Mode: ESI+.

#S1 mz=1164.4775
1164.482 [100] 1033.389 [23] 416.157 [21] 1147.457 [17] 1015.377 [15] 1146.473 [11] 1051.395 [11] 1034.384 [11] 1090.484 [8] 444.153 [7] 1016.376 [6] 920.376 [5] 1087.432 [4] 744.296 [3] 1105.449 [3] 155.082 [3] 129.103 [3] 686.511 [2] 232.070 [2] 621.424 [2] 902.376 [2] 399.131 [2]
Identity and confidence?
Low-mass fragments fit 155.082 C7H11N2O2+. No confident formula. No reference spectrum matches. It comes off at 2.4 min.

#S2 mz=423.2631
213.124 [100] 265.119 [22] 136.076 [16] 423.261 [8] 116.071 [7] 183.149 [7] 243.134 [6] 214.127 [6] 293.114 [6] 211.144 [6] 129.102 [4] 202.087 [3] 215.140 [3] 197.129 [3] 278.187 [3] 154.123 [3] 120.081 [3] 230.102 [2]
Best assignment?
Low-mass fragments fit 136.076 C8H10NO+, 116.071 C5H10NO2+. Possible markers: 136.076 (tyrosine immonium). No confident formula. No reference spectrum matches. It comes off at 2.4 min.

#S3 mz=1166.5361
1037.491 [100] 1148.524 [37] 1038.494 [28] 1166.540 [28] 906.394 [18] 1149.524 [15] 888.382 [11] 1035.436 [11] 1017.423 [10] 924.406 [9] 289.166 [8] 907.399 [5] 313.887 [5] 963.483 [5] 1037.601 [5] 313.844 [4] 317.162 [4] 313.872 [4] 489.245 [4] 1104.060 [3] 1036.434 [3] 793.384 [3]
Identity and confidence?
Losses from the precursor: H2O to 1148.524, C5H7NO3 to 1037.491. No confident formula. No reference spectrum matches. It comes off at 2.4 min.

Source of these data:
Organism: Pseudomonas sp. GM18
Instrument: Q Exactive
Material: culture supernatant
Strain: Pseudomonas sp. GM18
Medium: R2A
Method: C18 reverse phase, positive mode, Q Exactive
Extract: methanol-water (1:1)
Dataset: Populus trees 153 microbial isolates
MassIVE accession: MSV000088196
